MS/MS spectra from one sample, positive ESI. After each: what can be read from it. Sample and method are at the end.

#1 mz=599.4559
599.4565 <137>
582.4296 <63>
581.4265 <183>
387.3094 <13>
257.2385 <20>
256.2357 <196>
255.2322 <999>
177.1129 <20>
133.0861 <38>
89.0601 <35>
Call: Ion formula probably C31H65O10+. What was isolated is the M+2 isotope of that ion. RT = 6.9 min

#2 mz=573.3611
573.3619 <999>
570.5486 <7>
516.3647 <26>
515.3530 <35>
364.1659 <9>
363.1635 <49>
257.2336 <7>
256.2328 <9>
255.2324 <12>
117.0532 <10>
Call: Likely formula C28H54O10 ([M+Na]+, ion C28H54NaO10+). RT = 6.9 min.
Possible structures for C28H54O10 [M+Na]+ (probability): CCCCCCCCCCCCCC(=O)OCCOCCOCCOCCOCCOCCOCC(=O)O (in silico) (0.22) | none of these (0.78)

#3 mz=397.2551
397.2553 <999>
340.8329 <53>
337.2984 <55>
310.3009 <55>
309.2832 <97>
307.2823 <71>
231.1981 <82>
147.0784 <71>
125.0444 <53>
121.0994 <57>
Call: Ion formula probably C20H38NaO6+. This ion alone may not settle the call. RT = 7.1 min

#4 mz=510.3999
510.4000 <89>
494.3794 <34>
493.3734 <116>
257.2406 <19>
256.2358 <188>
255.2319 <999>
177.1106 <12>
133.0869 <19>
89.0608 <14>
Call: Losses from the precursor: NH3 to 493.3734. Tentatively CCCCCCCCCCCCCC(=O)OCCOCCOCCOCCOCCOCCO or a related isomer (C26H52O8, [M+NH4]+). Class: Fatty Acyls. RT = 6.9 min.
Possible structures for C26H52O8 [M+NH4]+ (probability): CCCCCCCCCCCCCC(=O)OCCOCCOCCOCCOCCOCCO (0.60) | none of these (0.40)

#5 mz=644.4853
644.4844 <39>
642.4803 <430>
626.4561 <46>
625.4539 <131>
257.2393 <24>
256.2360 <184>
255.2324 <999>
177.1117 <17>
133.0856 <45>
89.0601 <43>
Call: Ion formula probably C34H71KNO7+. This ion alone may not settle the call. RT = 6.9 min

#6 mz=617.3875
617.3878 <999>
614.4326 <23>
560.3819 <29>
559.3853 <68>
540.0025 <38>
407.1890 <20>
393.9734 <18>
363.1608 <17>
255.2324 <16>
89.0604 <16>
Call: Ion formula probably C30H58NaO11+. This scan alone may not settle the call. RT = 6.9 min

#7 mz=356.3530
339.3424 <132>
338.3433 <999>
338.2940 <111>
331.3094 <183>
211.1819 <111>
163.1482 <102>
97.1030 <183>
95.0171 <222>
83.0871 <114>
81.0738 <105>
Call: Losses from the precursor: H2O to 338.3433. The ion is C22H46NO2+. RT = 7.1 min

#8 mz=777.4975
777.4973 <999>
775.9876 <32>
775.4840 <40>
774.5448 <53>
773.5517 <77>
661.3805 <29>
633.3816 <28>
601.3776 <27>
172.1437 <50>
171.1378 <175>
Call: Ion formula probably C38H74NaO14+. This scan alone may not settle the call. RT = 7.0 min

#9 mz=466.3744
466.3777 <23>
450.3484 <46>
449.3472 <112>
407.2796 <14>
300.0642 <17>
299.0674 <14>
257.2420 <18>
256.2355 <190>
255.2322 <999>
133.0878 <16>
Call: Losses from the precursor: NH3 to 449.3472. Tentatively CCCCCCCCCCCCCC(=O)OCCOCCOCCOCCOCCO or a related isomer (C24H48O7, [M+NH4]+). Class: Fatty Acyls. RT = 7.0 min.
Possible structures for C24H48O7 [M+NH4]+ (probability): CCCCCCCCCCCCCC(=O)OCCOCCOCCOCCOCCO (0.67) | none of these (0.33)

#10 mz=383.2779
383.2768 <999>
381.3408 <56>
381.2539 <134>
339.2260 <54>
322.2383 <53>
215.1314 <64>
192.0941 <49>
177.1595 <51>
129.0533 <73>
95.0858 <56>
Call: Ion formula probably C22H39O5+. This scan alone may not settle the call. RT = 7.0 min

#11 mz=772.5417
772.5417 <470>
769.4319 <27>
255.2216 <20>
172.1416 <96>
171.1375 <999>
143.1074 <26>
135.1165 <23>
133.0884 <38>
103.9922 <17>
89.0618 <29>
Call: Tentatively CCCCCCCC(=O)OCCOCCOCCOCCOCCOCCOCCOCCOCCOCCOCCOC(=O)CCCCCCC (C38H74O14, [M+NH4]+). Class: Glycerolipids. RT = 7.0 min.
Possible structures for C38H74O14 [M+NH4]+ (probability): CCCCCCCC(=O)OCCOCCOCCOCCOCCOCCOCCOCCOCCOCCOCCOC(=O)CCCCCCC (0.70) | CCCCCCCC(=O)OCCOCCOCCOCCOCCOCCOCCOCCOCCOCCOCCOC(=O)C(CC)CCCC (0.06) | CCCCC(CC)C(=O)OCCOCCOCCOCCOCCOCCOCCOCCOCCOCCOCCOC(=O)C(CC)CCCC (0.04) | none of these (0.20)

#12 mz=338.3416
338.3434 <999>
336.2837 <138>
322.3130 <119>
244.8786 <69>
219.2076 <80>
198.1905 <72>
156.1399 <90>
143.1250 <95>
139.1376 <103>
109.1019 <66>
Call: The ion is C22H44NO+. This scan alone may not settle the call. RT = 7.1 min

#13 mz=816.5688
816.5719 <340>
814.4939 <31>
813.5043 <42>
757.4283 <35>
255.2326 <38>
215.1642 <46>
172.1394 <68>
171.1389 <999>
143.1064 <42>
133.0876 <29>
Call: The ion is C40H82NO15+. This scan alone may not settle the call. RT = 7.0 min

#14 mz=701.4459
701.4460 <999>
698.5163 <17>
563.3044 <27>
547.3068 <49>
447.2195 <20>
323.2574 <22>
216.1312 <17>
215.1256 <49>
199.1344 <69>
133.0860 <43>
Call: Ion formula probably C35H66NaO12+. This ion alone may not settle the call. RT = 7.0 min

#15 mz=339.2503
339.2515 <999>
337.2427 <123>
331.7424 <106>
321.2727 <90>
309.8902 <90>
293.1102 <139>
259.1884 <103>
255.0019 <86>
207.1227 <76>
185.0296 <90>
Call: Ion formula probably C20H35O4+. This scan alone may not settle the call. RT = 7.0 min

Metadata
Organism or sample type: Homo sapiens
Instrument: maXis
Study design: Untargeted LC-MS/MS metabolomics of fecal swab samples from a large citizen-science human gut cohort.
Clinical group: healthy
Material: feces
Extract: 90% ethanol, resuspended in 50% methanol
Project: AmericanGut3K dataset
Accession: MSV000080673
